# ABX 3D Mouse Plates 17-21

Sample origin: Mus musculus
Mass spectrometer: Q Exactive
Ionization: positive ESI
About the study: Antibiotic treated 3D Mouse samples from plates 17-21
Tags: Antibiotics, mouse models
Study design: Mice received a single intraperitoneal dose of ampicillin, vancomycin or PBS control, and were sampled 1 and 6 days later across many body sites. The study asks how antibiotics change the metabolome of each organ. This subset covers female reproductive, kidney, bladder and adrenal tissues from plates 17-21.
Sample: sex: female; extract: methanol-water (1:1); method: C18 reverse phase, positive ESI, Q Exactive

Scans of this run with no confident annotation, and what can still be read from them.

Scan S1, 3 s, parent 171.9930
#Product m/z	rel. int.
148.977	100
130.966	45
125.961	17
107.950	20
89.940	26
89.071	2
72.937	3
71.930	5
Reads as inorganic or metal-containing ion.

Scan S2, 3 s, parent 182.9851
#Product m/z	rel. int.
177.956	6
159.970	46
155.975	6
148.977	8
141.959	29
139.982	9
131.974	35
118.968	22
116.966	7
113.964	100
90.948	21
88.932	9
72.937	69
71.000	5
Reads as inorganic or metal-containing ion.

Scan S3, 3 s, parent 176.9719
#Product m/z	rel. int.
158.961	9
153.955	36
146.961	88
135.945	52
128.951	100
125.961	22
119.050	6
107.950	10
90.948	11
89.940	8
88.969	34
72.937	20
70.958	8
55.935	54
Reads as inorganic or metal-containing ion.

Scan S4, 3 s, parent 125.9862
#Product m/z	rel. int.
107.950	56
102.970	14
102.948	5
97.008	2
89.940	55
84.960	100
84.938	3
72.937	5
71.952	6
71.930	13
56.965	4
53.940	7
Reads as inorganic or metal-containing ion.

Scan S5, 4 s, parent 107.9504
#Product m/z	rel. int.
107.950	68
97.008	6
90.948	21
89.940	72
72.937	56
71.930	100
Reads as inorganic or metal-containing ion.

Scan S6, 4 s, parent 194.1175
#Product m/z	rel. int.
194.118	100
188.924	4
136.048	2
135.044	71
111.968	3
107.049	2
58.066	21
Tentatively (4-carboxyphenyl)methyl-trimethylazanium, C[N+](C)(C)Cc1ccc(C(=O)O)cc1 (C11H16NO2, [M]+).
Assigned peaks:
194.118 = precursor
135.044 = C8H7O2+ loss of C3H9N
58.066 = C3H8N+
Ranked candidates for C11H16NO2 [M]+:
(4-carboxyphenyl)methyl-trimethylazanium, C[N+](C)(C)Cc1ccc(C(=O)O)cc1 (0.58)
(3-carboxyphenyl)methyl-trimethylazanium, C[N+](C)(C)Cc1cccc(C(=O)O)c1 (0.06)
none of these (0.36)

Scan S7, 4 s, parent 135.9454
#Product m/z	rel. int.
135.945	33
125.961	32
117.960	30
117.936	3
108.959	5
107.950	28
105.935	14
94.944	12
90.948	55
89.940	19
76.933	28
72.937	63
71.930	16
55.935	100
Reads as inorganic or metal-containing ion.

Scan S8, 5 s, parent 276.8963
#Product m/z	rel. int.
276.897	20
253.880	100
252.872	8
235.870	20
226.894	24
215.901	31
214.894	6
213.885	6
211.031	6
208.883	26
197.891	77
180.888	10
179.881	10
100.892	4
Reads as inorganic or metal-containing ion.

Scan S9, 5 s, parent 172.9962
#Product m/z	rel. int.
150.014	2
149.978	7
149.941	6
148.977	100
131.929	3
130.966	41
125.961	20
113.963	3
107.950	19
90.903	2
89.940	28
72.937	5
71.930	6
Reads as inorganic or metal-containing ion.

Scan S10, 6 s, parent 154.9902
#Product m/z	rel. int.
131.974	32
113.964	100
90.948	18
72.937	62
Reads as inorganic or metal-containing ion.

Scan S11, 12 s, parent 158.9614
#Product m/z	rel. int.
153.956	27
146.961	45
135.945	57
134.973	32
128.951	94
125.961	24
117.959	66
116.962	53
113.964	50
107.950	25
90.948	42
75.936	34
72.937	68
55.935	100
Reads as inorganic or metal-containing ion.

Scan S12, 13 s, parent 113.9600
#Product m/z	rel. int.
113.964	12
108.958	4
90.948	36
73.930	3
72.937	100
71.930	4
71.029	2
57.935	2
Reads as inorganic or metal-containing ion.

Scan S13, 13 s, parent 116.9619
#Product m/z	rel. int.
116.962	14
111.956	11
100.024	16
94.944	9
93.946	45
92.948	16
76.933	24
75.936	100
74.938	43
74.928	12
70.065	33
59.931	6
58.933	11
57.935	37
Reads as inorganic or metal-containing ion.

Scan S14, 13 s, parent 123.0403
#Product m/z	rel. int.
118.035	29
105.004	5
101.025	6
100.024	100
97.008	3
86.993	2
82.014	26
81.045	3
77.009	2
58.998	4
Probably not a sample metabolite as such: magnesium adduct ion, MgC4H7N2O+.

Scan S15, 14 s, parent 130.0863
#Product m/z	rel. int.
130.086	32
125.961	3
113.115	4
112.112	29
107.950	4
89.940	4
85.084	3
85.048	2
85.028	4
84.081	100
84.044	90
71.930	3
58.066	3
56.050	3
Tentatively Pipecolic acid, O=C(O)C1CCCCN1 (C6H11NO2, [M+H]+). Likely class: Carboxylic acids and derivatives.
Assigned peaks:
130.086 = precursor
84.081 = C5H10N+ loss of CH2O2
84.044 = C4H6NO+ loss of C2H6O
Ranked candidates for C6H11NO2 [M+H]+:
Pipecolic acid, O=C(O)C1CCCCN1 (0.68)
none of these (0.32)

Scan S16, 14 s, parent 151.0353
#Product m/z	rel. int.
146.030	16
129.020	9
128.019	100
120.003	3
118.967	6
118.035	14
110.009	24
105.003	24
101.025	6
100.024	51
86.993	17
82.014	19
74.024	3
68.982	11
Probably not a sample metabolite as such: magnesium adduct ion, MgC5H7N2O2+.

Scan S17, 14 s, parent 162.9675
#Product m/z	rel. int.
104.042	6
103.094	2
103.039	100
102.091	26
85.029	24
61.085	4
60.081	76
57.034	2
Reads as inorganic or metal-containing ion. A better scan would help confirm this.

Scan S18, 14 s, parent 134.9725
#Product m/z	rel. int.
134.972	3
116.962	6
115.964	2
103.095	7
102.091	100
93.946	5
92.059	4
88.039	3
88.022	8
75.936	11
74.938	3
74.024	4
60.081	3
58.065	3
Reads as inorganic or metal-containing ion. A better scan would help confirm this.

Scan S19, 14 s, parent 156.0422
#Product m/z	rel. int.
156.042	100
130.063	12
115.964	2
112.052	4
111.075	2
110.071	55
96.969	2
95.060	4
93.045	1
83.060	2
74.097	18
Reads as inorganic or metal-containing ion. A better scan would help confirm this.

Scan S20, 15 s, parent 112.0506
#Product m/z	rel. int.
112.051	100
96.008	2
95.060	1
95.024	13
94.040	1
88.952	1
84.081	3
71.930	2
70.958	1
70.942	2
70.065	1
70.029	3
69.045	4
Likely Cytosine, N=c1ccnc(O)[nH]1 (C4H5N3O, [M+H]+). Likely class: Diazines.
Assigned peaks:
112.051 = precursor
95.024 = C4H3N2O+ loss of NH3
94.040 = C4H4N3+ loss of H2O
70.029 = C3H4NO+ loss of CH2N2
69.045 = C3H5N2+ loss of HNCO
Ranked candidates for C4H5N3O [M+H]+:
Cytosine, N=c1ccnc(O)[nH]1 (0.72)
Isocytosine, Nc1nc(=O)cc[nH]1 (0.04)
none of these (0.24)

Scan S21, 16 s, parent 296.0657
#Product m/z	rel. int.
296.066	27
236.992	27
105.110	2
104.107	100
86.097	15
Likely Glycero-3-phosphocholine, C[N+](C)(C)CCOP(=O)([O-])OCC(O)CO (C8H20NO6P, [M+K]+). Likely class: Glycerophospholipids.
Assigned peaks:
296.066 = precursor
236.992 = C5H11KO6P+ (piece *CCOP(=O)([O-])OCC(O)CO)
104.107 = C5H14NO+ choline
86.097 = C5H12N+
Ranked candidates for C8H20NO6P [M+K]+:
Glycero-3-phosphocholine, C[N+](C)(C)CCOP(=O)([O-])OCC(O)CO (0.87)
none of these (0.13)

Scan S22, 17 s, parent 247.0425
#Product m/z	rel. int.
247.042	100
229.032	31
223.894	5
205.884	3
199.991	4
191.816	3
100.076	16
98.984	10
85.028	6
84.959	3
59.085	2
C7H12NaO8+; most likely C7H12O8 as [M+Na]+. No structure assigned.
Assigned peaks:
247.042 = precursor
229.032 = C7H10NaO7+ loss of H2O
85.028 = C4H5O2+
Ranked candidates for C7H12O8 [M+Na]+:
O=C(O)OCC1OC(O)C(O)C(O)C1O (0.15)
2,3-dihydroxy-3-(3,4,5-trihydroxyoxolan-2-yl)propanoic acid, O=C(O)C(O)C(O)C1OC(O)C(O)C1O (0.08)
2,3,4,5,6-pentahydroxy-7-oxoheptanoic acid, O=CC(O)C(O)C(O)C(O)C(O)C(=O)O (0.05)
O=C(O)C(O)C1OC(O)C(O)C(O)C1O (in silico) (0.03)
none of these (0.69)

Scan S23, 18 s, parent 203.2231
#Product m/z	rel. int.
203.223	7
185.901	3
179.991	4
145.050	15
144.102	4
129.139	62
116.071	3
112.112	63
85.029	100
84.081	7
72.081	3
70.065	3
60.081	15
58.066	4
Spermine, NCCCNCCCCNCCCN; C10H26N4, [M+H]+. No standard was run. Some main peaks are unassigned, so the spectrum may be mixed.

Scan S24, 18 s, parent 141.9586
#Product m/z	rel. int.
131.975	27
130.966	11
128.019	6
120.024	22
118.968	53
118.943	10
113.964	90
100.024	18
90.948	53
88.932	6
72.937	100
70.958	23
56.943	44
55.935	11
Reads as inorganic or metal-containing ion.

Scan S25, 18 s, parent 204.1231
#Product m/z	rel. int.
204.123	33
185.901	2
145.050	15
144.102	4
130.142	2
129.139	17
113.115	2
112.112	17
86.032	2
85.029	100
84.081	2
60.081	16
[M]+ of C9H18NO4; a weak lead is Acetylcarnitine, CC(=O)OC(CC(=O)O)C[N+](C)(C)C or something close to it.
Assigned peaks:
204.123 = precursor
145.050 = C6H9O4+ loss of C3H9N
112.112 = C7H14N+ loss of C2H4O4
85.029 = C4H5O2+
60.081 = C3H10N+
Ranked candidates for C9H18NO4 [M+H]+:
Acetylcarnitine, CC(=O)OC(CC(=O)O)C[N+](C)(C)C (0.30)
none of these (0.70)

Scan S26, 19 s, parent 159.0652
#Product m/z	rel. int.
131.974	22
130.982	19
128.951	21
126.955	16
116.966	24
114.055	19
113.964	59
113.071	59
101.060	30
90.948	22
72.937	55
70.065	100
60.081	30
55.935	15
Reads as inorganic or metal-containing ion. A better scan would help confirm this.

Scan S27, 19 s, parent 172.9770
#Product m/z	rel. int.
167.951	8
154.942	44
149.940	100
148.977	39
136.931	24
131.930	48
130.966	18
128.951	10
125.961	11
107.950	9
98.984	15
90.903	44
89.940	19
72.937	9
Reads as inorganic or metal-containing ion.

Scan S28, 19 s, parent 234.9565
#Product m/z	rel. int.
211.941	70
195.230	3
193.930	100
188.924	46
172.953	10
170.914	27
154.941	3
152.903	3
Reads as inorganic or metal-containing ion.

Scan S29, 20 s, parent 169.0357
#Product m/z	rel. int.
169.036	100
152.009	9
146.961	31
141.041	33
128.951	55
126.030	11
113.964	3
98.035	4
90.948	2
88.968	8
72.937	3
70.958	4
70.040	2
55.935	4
Likely Uric acid, O=c1[nH]c(=O)c2[nH]c(O)nc2[nH]1 (C5H4N4O3, [M+H]+).
